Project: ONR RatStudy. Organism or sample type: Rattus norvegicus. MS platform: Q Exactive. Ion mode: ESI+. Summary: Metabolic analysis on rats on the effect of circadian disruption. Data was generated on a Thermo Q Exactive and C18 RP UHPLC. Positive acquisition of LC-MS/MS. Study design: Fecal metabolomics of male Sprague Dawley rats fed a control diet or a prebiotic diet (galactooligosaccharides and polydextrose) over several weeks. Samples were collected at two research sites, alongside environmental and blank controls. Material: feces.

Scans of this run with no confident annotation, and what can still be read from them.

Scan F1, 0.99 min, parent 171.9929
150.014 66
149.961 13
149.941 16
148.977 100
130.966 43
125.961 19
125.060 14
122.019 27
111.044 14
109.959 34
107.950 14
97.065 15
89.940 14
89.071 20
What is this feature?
Reads as inorganic or metal-containing ion. A better scan would help confirm this. Confidence 0.78.

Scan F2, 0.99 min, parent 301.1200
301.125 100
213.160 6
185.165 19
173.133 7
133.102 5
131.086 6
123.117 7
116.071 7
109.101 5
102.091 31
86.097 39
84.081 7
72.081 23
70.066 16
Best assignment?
By mass alone: 173.133 C13H17+, 133.102 C10H13+, 131.086 C10H11+, 123.117 C9H15+, 116.071 C5H10NO2+, 109.101 C8H13+, 86.097 C5H12N+, 84.081 C5H10N+, 72.081 C4H10N+, 70.066 C4H8N+. Often a marker: 86.097 (leucine or isoleucine immonium), 84.081 (lysine or pipecolate immonium), 70.066 (proline immonium); isomers are possible. Ranked ion formulas (unconfirmed): C13H21N2O4S+ (86% of fragment height). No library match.

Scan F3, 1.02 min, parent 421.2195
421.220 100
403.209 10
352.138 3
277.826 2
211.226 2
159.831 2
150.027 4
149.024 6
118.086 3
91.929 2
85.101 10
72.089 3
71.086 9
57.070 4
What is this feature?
Tentative composition C21H34NaO7+. A better scan would help confirm this. Confidence 0.71.
Peaks: m/z 57.070 C4H9+ | m/z 71.086 C5H11+ | m/z 85.101 C6H13+ | m/z 149.024 C8H5O3+ | m/z 403.209 C21H32NaO6+ (loss of H2O) | m/z 421.220 precursor

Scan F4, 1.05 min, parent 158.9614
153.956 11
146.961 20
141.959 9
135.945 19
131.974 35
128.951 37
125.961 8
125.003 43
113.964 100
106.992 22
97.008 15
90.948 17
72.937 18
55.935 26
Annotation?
Reads as inorganic or metal-containing ion. Confidence 0.80.

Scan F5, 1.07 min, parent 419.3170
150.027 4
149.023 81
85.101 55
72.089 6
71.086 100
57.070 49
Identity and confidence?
C26H43O4+; most likely C26H42O4 as [M+H]+. No structure assigned. Likely class: Benzene and substituted derivatives. Confidence 0.98.
Peaks: m/z 57.070 C4H9+ | m/z 71.086 C5H11+ | m/z 85.101 C6H13+ | m/z 149.023 C8H5O3+
Ranked candidates for C26H42O4 [M+H]+: Diisononyl phthalate, CC(C)CCCCCCOC(=O)c1ccccc1C(=O)OCCCCCCC(C)C 30% | Bis(3,5,5-trimethylhexyl) phthalate, CC(CCOC(=O)c1ccccc1C(=O)OCCC(C)CC(C)(C)C)CC(C)(C)C 5% | bis(2,4-dimethylheptyl) benzene-1,2-dicarboxylate, CCCC(C)CC(C)COC(=O)c1ccccc1C(=O)OCC(C)CC(C)CCC 3% | other 62%

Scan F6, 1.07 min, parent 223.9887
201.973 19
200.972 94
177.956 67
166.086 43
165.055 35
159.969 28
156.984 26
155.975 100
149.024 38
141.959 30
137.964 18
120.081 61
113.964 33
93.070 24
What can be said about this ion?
Reads as inorganic or metal-containing ion. Confidence 0.80.

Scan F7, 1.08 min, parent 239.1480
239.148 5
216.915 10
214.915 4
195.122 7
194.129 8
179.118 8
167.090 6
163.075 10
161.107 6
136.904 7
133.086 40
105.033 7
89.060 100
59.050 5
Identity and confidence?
[M+H]+ of C10H22O6; best candidate, uncertain: pentaethylene glycol, OCCOCCOCCOCCOCCO. Likely class: Organooxygen compounds. Confidence 0.51.
Peaks: m/z 59.050 C3H7O+ (loss of C7H16O5) | m/z 89.060 C4H9O2+ (loss of C6H14O4) | m/z 105.033 C7H5O+ (loss of C3H18O5) | m/z 133.086 C6H13O3+ (loss of C4H10O3) | m/z 195.122 C8H19O5+ (loss of C2H4O) | m/z 239.148 precursor
Ranked candidates for C10H22O6 [M+H]+: pentaethylene glycol, OCCOCCOCCOCCOCCO 51% | 4-[2-[2-(2-hydroxyethoxy)ethoxy]ethoxy]butane-1,3-diol, OCCOCCOCCOCC(O)CCO 3% | other 46%

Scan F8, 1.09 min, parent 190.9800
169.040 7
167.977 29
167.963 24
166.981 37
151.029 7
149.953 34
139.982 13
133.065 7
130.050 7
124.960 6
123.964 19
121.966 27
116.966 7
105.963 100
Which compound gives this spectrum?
Reads as inorganic or metal-containing ion. Confidence 0.80.

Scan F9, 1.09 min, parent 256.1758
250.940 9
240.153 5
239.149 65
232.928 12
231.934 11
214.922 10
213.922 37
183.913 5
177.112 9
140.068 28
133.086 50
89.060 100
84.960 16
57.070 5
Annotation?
Tentative composition C10H26NO6+. A better scan would help confirm this. Confidence 0.79.
Peaks: m/z 57.070 C4H9+ (loss of C6H17NO6) | m/z 89.060 C4H9O2+ (loss of C6H17NO4) | m/z 133.086 C6H13O3+ (loss of C4H13NO3) | m/z 177.112 C8H17O4+ (loss of C2H9NO2) | m/z 239.149 C10H23O6+ (loss of NH3)
Ranked candidates for C10H22O6 [M+NH4]+: pentaethylene glycol, OCCOCCOCCOCCOCCO 16% | other 84%

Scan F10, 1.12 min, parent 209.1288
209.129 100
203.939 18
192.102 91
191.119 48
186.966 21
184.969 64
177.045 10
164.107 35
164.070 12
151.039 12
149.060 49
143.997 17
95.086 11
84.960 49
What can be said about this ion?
Tentative composition C11H17N2O2+. A better scan would help confirm this. Confidence 0.89.
Peaks: m/z 95.086 C7H11+ (loss of C4H6N2O2) | m/z 149.060 C9H9O2+ (loss of C2H8N2) | m/z 164.070 C9H10NO2+ (loss of C2H7N) | m/z 164.107 C10H14NO+ (loss of CH3NO) | m/z 191.119 C11H15N2O+ (loss of H2O) | m/z 192.102 C11H14NO2+ (loss of NH3) | m/z 209.129 precursor

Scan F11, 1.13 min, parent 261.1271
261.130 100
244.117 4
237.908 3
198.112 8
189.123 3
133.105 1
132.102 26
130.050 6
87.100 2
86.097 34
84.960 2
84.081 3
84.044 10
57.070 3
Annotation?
Ranked ion formulas (unconfirmed): C11H21N2O3S+ (79% of fragment height). The first would be C11H20N2O3S as [M+H]+. Assuming C11H21N2O3S+: main product ions: 198.112 C10H16NO3+, 189.123 C8H17N2O3+, 132.102 C6H14NO2+, 130.050 C5H8NO3+, 86.097 C5H12N+, 84.081 C5H10N+, 84.044 C4H6NO+, 57.070 C4H9+. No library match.

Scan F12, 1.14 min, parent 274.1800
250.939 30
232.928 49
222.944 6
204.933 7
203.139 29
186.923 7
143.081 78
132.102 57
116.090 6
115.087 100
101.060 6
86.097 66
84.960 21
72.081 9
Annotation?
By mass alone: 101.060 C5H9O2+, 86.097 C5H12N+, 72.081 C4H10N+. Often a marker: 86.097 (leucine or isoleucine immonium); isomers are possible. No formula scored well. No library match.

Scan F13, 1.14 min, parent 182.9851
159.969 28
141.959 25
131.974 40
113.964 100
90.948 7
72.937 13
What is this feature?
Reads as inorganic or metal-containing ion. Confidence 0.80.

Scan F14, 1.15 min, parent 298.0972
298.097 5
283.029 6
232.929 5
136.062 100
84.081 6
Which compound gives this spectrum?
[M+H]+ of C11H15N5O3S, probably 5'-methylthioadenosine, CSCC1OC(n2cnc3c(N)ncnc32)C(O)C1O. Confidence 0.80.
Peaks: m/z 84.081 C5H10N+ | m/z 136.062 C5H6N5+ protonated adenine | m/z 298.097 precursor
Ranked candidates for C11H15N5O3S [M+H]+: 5'-methylthioadenosine, CSCC1OC(n2cnc3c(N)ncnc32)C(O)C1O 80% | other 20%

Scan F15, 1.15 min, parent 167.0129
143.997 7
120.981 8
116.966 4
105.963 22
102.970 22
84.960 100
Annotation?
Reads as inorganic or metal-containing ion. Confidence 0.80.
